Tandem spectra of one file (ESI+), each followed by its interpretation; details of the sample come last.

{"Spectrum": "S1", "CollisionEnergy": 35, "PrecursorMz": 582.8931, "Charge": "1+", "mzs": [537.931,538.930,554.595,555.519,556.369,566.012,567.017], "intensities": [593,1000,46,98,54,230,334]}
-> Reads as inorganic or metal-containing ion. (p = 0.65). Eluted at 576 s.

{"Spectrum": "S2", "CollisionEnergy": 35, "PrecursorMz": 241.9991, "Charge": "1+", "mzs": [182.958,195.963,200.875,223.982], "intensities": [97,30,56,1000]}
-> Reads as inorganic or metal-containing ion. (p = 0.65). Eluted at 556 s.

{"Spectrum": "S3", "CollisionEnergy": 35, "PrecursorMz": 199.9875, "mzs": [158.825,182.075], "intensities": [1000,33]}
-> Reads as inorganic or metal-containing ion. (p = 0.65). Eluted at 547 s.

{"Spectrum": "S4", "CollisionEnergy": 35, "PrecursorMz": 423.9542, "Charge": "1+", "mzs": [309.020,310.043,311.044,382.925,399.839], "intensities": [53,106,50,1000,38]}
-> Reads as inorganic or metal-containing ion. (p = 0.65). Eluted at 569 s.

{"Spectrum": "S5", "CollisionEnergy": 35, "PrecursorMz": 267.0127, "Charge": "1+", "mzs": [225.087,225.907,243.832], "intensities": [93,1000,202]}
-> Reads as inorganic or metal-containing ion. (p = 0.80). Eluted at 562 s.

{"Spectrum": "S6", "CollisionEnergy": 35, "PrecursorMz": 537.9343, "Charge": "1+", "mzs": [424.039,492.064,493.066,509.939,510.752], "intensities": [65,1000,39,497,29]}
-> Reads as inorganic or metal-containing ion. This scan alone may not settle the call. (p = 0.78). Eluted at 569 s.

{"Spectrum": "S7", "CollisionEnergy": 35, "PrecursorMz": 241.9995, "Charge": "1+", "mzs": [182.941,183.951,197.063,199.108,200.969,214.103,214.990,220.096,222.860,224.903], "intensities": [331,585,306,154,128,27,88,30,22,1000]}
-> Reads as inorganic or metal-containing ion. (p = 0.65). Eluted at 575 s.

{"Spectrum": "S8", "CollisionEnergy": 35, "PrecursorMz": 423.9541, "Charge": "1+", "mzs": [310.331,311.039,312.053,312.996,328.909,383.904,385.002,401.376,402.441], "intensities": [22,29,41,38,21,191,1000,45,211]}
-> Reads as inorganic or metal-containing ion. This scan alone may not settle the call. (p = 0.78). Eluted at 567 s.

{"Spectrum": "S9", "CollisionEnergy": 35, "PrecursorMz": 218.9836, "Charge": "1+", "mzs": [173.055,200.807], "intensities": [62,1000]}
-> Reads as inorganic or metal-containing ion. (p = 0.65). Eluted at 573 s.

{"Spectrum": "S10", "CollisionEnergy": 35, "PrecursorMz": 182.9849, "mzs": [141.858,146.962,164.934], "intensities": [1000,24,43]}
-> Reads as inorganic or metal-containing ion. (p = 0.65) The spectrum may be mixed. Eluted at 546 s.

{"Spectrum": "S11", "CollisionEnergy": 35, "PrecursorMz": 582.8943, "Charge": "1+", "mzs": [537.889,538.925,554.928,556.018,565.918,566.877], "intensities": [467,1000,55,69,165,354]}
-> Reads as inorganic or metal-containing ion. (p = 0.65). Eluted at 578 s.

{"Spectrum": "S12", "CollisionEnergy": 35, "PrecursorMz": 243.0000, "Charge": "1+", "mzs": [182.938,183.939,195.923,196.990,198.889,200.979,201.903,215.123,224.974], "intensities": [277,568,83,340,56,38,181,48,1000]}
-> Reads as inorganic or metal-containing ion. (p = 0.65). Eluted at 577 s.

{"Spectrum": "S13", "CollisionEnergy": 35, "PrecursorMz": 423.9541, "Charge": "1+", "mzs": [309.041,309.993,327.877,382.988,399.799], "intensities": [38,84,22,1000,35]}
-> Reads as inorganic or metal-containing ion. This scan alone may not settle the call. (p = 0.78). Eluted at 566 s.

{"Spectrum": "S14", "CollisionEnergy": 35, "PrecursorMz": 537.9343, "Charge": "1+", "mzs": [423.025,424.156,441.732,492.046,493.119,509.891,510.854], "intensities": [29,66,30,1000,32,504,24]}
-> Reads as inorganic or metal-containing ion. This scan alone may not settle the call. (p = 0.78). Eluted at 567 s.

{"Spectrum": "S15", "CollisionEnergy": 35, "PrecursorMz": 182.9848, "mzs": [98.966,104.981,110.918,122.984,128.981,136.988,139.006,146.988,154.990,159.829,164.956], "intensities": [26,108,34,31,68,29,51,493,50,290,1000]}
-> Reads as inorganic or metal-containing ion. (p = 0.65) The spectrum may be mixed. Eluted at 543 s.

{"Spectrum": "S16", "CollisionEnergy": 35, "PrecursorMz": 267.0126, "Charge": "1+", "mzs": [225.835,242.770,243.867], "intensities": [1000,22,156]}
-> Reads as inorganic or metal-containing ion. This scan alone may not settle the call. (p = 0.78). Eluted at 561 s.

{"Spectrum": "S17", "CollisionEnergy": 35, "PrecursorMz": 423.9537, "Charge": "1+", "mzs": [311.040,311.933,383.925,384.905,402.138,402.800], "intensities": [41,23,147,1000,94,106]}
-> Reads as inorganic or metal-containing ion. This scan alone may not settle the call. (p = 0.78). Eluted at 565 s.

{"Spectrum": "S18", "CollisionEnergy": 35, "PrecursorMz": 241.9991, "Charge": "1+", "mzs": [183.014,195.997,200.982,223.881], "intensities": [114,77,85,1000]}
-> Reads as inorganic or metal-containing ion. (p = 0.65). Eluted at 558 s.

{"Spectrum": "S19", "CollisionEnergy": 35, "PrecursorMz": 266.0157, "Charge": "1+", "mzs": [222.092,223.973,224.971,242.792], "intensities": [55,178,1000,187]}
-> Reads as inorganic or metal-containing ion. (p = 0.65). Eluted at 562 s.

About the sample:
Listed for the study as a whole: Petroselinum crispum, blank sample
Instrument: LTQ-FT (Thermo Fisher Scientific)
Run details: tissue: root; treatment: cultivation shelf grown; organism: Petroselinum crispum
Project: LC-MS analysis of parsley
